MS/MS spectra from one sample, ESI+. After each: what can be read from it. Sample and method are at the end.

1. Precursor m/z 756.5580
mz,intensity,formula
756.5544,100,precursor
184.0722,80,C5H15NO4P+
613.5422,7,
185.0741,7,
248.0883,5,C6H19NO7P+
503.3237,5,
619.5949,5,C41H79O3+
186.0799,4,
753.5432,4,
407.8066,4,
338.1963,4,C18H28NO5+
364.2900,4,
500.6082,4,
234.0425,4,
337.2783,4,
360.3200,4,
673.5287,4,
313.2668,4,
395.2528,4,
551.4705,4,
339.8343,4,
753.4810,4,
614.5473,4,C40H72NO3+
299.0382,4,
395.2212,4,C25H31O4+
502.8863,4,
592.9290,4,
141.1648,4,
169.9864,4,
622.0594,4,
630.2017,4,
418.9868,4,
536.7960,4,
502.3464,3,C23H53NO8P+
507.1575,3,
566.5891,3,
Annotation: A weak lead: PC 34:3, C42H78NO8P, [M+H]+. A better scan would help confirm this. Retention 12.4 min.

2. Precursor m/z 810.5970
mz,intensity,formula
184.0729,100,C5H15NO4P+
124.9998,15,C2H6O4P+
808.5709,9,
626.5164,7,
810.6010,7,precursor
146.9827,6,C4H4O4P+
497.2785,6,
667.5885,6,
670.6187,6,
491.1684,5,
540.8011,5,
465.2554,5,C22H42O8P+
405.8757,5,
239.2406,5,
493.2480,5,
446.7212,5,
185.0774,5,
310.9663,5,
570.2758,5,
309.7634,5,
482.9856,5,
589.3530,5,
729.0463,5,
758.9175,5,
203.1763,5,
486.7632,4,
608.1844,4,
715.9935,4,
551.9705,4,
553.2946,4,
323.1456,4,
456.5121,4,
749.4985,4,
751.5563,4,C44H80O7P+ loss of C2H5NO
545.2440,4,
651.5428,4,C40H76O4P+
Annotation: Likely formula C46H84NO8P ([M+H]+, ion C46H85NO8P+). Retention 12.2 min.

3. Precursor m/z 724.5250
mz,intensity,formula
361.2720,100,C23H37O3+
362.2743,39,
364.2575,33,C18H39NO4P+
583.5057,32,C39H67O3+
365.2616,20,
279.2653,17,C19H35O+
121.1002,16,C9H13+
269.2215,16,
203.1820,14,
330.2734,13,
585.4967,12,C35H70O4P+
438.2943,11,C21H45NO6P+
145.0986,9,
129.0543,9,C6H9O3+
201.1630,9,C15H21+
215.1788,9,C16H23+
266.2834,9,C18H36N+
585.5251,8,C39H69O3+
105.0692,8,C8H9+
584.4992,8,C38H66NO3+
119.0827,7,
131.0828,7,
155.0134,7,
219.1725,7,C15H23O+
147.1142,7,
185.1288,7,
666.4808,7,C38H69NO6P+ loss of C3H6O
184.0668,7,
289.9095,7,
135.1181,6,
585.5112,6,
241.1964,6,
97.0809,6,
123.1171,6,C9H15+
721.4890,6,
179.1007,6,
Annotation: Likely formula C41H74NO7P ([M+H]+, ion C41H75NO7P+). Retention 13.3 min.

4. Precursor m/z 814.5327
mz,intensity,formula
184.0721,100,C5H15NO4P+
814.5355,36,precursor
120.9680,16,C2H2O4P+
812.6132,12,
674.5162,11,
185.0742,11,
772.4935,9,
124.9983,8,C2H6O4P+
487.2135,8,
606.5754,7,
810.6017,7,
186.0714,6,
504.3285,6,
771.4881,6,C45H72O8P+ loss of C2H5N
164.0115,6,
673.5255,6,C42H74O4P+
108.0870,5,
185.1254,5,
673.5170,5,C45H69O4+
671.5051,5,C45H67O4+
557.2712,5,
443.2543,5,
758.5750,5,
812.7059,5,
193.0173,5,
460.2914,4,
597.3809,4,
223.1592,4,
461.2569,4,
651.5256,4,
651.5455,4,
791.9958,4,
169.0948,4,
327.7987,4,
605.5741,4,
111.1190,4,
Annotation: Best ion formula, uncertain: C47H77NO8P+. A better scan would help confirm this. Retention 13.5 min.

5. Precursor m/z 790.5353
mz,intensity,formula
184.0727,100,C5H15NO4P+
651.5264,27,
649.5110,25,
164.0083,21,
790.5352,17,precursor
186.0775,15,
788.5176,15,
653.5421,14,
627.5353,13,
650.5117,12,
120.9648,11,
185.0737,11,
747.4846,10,C42H70NO8P+•
341.3058,10,
146.0001,7,C4H5NO3P+
213.1595,7,
747.4937,7,C43H72O8P+ loss of C2H5N
145.0992,6,C11H13+
788.6205,6,
748.5196,6,C43H75NO7P+ loss of C2H2O
652.5295,6,
748.4691,5,
113.0675,5,
461.2493,5,
788.4042,5,
95.0833,5,
163.9827,5,
131.0820,5,
267.2654,4,C18H35O+
117.0682,4,C9H9+
787.5869,4,
141.0678,4,C4H14O3P+
536.2148,4,
167.9735,4,
353.0057,4,
386.2711,4,
Annotation: Best ion formula, uncertain: C45H77NO8P+. Retention 13.7 min.

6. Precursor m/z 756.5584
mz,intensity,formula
184.0719,100,C5H15NO4P+
756.5638,37,
185.0783,7,
338.8444,5,
446.0232,5,
615.5617,5,
344.9568,5,
162.0503,5,
272.1589,5,C10H27NO5P+
556.9849,5,
717.8480,4,
449.2908,4,
153.9309,4,
234.8744,4,
354.1660,4,
173.0201,4,C3H10O6P+
611.8514,4,
575.4871,4,
138.0537,4,
339.2951,4,
115.0870,4,
363.2726,4,
627.5913,4,
660.1773,4,
184.8954,4,
617.5464,4,
351.9633,4,
358.6559,4,
437.2486,4,
584.5796,4,
224.0224,3,
468.9184,3,
582.9591,3,
700.2646,3,
477.9384,3,
406.7382,3,
Annotation: A weak lead: PC 34:3, C42H78NO8P, [M+H]+. A better scan would help confirm this. Retention 12.5 min.

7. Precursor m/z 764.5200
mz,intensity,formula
184.0719,100,C5H15NO4P+
623.5051,36,
624.5137,19,
625.5115,10,
180.7807,10,
337.2747,9,
146.9812,9,
391.2900,9,
169.0146,9,
762.5799,9,
339.2898,8,
582.5445,8,
263.2289,7,
338.2873,7,
113.1353,7,
621.4683,7,
462.2641,7,
185.0751,7,
359.2537,7,C23H35O3+
762.6142,7,
197.2513,7,
552.6298,7,
361.2686,6,
127.1158,6,
371.1631,6,C25H23O3+
623.4149,6,
105.0657,6,
233.1572,6,
216.0722,6,
282.2749,6,
328.2590,6,
166.0882,6,
573.2879,6,
449.2104,6,
151.1410,6,
164.0069,6,
Annotation: Best ion formula, uncertain: C43H75NO8P+. Retention 13.0 min.

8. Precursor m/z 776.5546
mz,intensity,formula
385.2714,100,
386.2777,22,
184.0744,16,C12H10NO+
392.2915,15,
155.0168,12,
393.2962,11,C24H41O4+
637.5552,11,C43H73O3+
387.2844,11,C25H39O3+
731.4809,9,
496.3513,8,C28H51NO4P+
121.0997,8,C9H13+
131.0868,8,
143.0876,8,
284.8119,7,
308.3012,7,
199.1145,7,
394.2918,7,C23H40NO4+
635.5453,7,
636.5551,7,
307.2966,6,C21H39O+
508.2829,6,C27H43NO6P+
636.5173,6,
776.5577,6,precursor
575.5005,5,C37H67O4+
354.2820,5,
492.3246,5,C28H47NO4P+
594.5650,5,
172.1207,5,
177.1731,5,
81.1159,5,
721.4835,5,
146.9797,5,
147.1189,5,
149.1001,5,
169.1078,5,
227.1850,5,
Annotation: Likely formula C45H78NO7P ([M+H]+, ion C45H79NO7P+). Likely class: Glycerophospholipids. Retention 13.6 min.

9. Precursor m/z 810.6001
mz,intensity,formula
184.0729,100,C5H15NO4P+
146.9808,22,
750.5082,11,
603.5372,10,
703.0635,10,
808.5846,10,
625.5103,9,C34H74O7P+
330.3692,9,
370.3430,9,C26H44N+
166.9819,8,
366.1534,8,
807.5213,8,
315.2413,8,
352.0490,8,
636.7229,8,
170.0589,7,C11H8NO+
726.4313,7,
120.0804,7,
438.0977,7,
751.5499,7,
425.1440,7,
625.7426,7,
496.2314,7,
526.3293,7,C28H49NO6P+
455.1054,6,
480.8825,6,
570.9886,6,
287.2318,6,
529.2556,6,
478.3167,6,
541.2128,6,
216.9184,6,
489.0049,6,
490.2247,6,
749.5106,6,
549.4855,6,C35H65O4+
Annotation: Likely formula C46H84NO8P ([M+H]+, ion C46H85NO8P+). Retention 12.0 min.

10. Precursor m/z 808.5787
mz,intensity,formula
146.9806,100,
625.5128,86,
808.5795,69,precursor
749.5051,49,C43H74O8P+ loss of C3H9N
184.0726,33,C5H15NO4P+
750.5128,29,C43H75O8P+•
626.5146,25,
604.5421,20,
603.5301,17,C39H71O4+
747.5037,16,
627.5418,16,
465.2373,14,C25H38O6P+
751.5147,11,
605.5423,10,
263.2446,10,
262.7205,9,
480.0286,8,
139.1196,8,
494.7383,8,
147.9844,8,
617.0308,8,
760.0740,8,
698.8533,8,
623.4872,7,
492.6599,7,
496.6924,7,
806.5809,7,
116.0646,7,
376.7858,7,
239.2530,7,
334.0328,7,
339.2076,7,
424.6926,7,
497.1848,7,
506.4893,7,C33H64NO2+
185.0780,7,
Annotation: Best ion formula, uncertain: C46H83NO8P+. Likely class: Glycerophospholipids. Retention 11.6 min.

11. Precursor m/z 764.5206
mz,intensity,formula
623.4987,100,
624.5009,44,
184.0721,41,C5H15NO4P+
313.2700,13,C19H37O3+
625.5099,10,
131.0854,7,C10H11+
385.2724,6,C25H37O3+
239.2327,6,
624.5881,6,
145.1004,5,C11H13+
282.2729,5,
201.1218,4,
121.0993,4,C9H13+
355.2748,4,
623.6093,4,
185.0744,4,
147.1188,4,
201.1662,4,
314.2731,4,
171.1162,4,
311.2390,4,
339.2954,4,
503.2430,4,
216.0587,4,
622.6201,4,
117.0702,3,
626.5161,3,
762.5998,3,
422.9637,3,
199.1472,3,
185.1286,3,
621.0518,3,
Annotation: Composition C43H75NO8P+; not identified further. Likely class: Glycerophospholipids. Retention 13.0 min.

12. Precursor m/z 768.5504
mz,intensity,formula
627.5327,100,C41H71O4+
625.5119,58,
184.0737,50,
628.5297,42,C40H70NO4+
629.5378,16,
131.0865,15,
339.2824,15,
95.0872,14,
342.3097,14,
341.3065,13,C24H39N+•
626.5190,13,C37H73NO4P+
624.5060,13,C37H71NO4P+
105.0714,13,
96.0893,12,
117.0699,12,C9H9+
597.5073,12,
766.5201,11,
133.1023,11,
98.1053,10,
233.1784,9,
361.2856,9,
146.0995,9,
556.5151,9,
758.5540,9,
164.0043,9,
196.0262,9,
631.5723,9,
157.1151,9,
273.1776,9,
282.2965,9,
144.0571,9,
447.3479,9,C28H47O4+
149.1292,8,
173.1012,8,
205.0841,8,C12H13O3+
119.0945,8,
Annotation: Best ion formula, uncertain: C43H79NO8P+. Likely class: Glycerophospholipids. Retention 13.5 min.

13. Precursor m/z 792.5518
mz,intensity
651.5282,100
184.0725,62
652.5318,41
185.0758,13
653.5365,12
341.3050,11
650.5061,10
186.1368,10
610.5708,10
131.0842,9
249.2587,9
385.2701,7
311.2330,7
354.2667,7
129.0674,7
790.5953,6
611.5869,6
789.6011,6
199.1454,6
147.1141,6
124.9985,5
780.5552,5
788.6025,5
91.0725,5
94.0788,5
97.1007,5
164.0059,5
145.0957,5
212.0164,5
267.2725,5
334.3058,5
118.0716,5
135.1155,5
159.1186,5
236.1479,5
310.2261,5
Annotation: Composition C45H79NO8P+; not identified further. Retention 13.4 min.

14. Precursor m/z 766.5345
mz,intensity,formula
625.5143,100,
626.5176,45,
184.0736,42,
339.2888,40,C21H39O3+
623.4985,38,
727.4569,21,
627.5134,20,
265.2514,17,C18H33O+
203.1755,15,
313.2699,15,C19H37O3+
201.1613,13,C15H21+
125.1065,11,
763.8703,11,
623.5728,11,
131.0811,11,
135.1167,11,C10H15+
164.0081,10,
95.0891,10,
622.4846,10,
107.0858,9,C8H11+
626.6190,9,
119.0967,9,
121.1208,9,
123.1198,9,
167.9838,9,
107.0466,9,
146.9836,9,C4H4O4P+
340.2888,9,
572.0400,9,
120.9648,9,
342.7740,9,
367.3395,9,
676.4495,9,
338.2779,8,C17H41NO3P+
121.0967,8,
155.0241,8,
Annotation: Composition C43H77NO8P+; not identified further. Retention 13.2 min.

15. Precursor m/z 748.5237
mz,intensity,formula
184.0722,100,C5H15NO4P+
361.2690,29,C23H37O3+
609.5113,20,
145.1005,14,C11H13+
388.2615,14,
139.1479,12,C10H19+
746.5895,11,
605.5370,11,
149.1365,11,
131.0797,10,
120.9610,9,
146.0225,9,
245.2225,9,
275.1383,8,C13H24O4P+
359.2456,8,
577.4460,8,
125.0004,8,C2H6O4P+
204.1845,8,
96.0913,8,
133.0994,8,C10H13+
363.2828,8,
606.3599,8,
186.0737,8,C8H12NO4+
105.0698,8,C8H9+
125.1244,8,
447.2555,8,
610.5966,8,
482.3734,7,C28H53NO3P+
607.5065,7,C41H67O3+
537.9954,7,
578.9918,7,
147.1141,7,
259.2355,7,
506.6823,7,
285.1882,7,
608.6016,7,
Annotation: Best ion formula, uncertain: C43H75NO7P+. Retention 13.1 min.

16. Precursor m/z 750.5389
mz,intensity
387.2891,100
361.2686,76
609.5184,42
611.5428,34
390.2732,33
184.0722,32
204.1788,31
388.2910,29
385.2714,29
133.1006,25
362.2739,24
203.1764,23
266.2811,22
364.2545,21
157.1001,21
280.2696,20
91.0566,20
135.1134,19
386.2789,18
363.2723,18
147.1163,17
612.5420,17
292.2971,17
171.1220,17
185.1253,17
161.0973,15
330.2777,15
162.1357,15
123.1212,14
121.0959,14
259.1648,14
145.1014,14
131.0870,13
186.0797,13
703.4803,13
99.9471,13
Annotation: Composition C43H77NO7P+; not identified further. Retention 13.4 min.

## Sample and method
Organism: Mus musculus
Acquired on: maXis
Study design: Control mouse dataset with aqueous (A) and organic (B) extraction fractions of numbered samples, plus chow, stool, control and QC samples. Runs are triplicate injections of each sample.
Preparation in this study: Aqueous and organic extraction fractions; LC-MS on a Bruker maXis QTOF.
Extract: aqueous
Project: Mouse dataset
Tags: Mouse
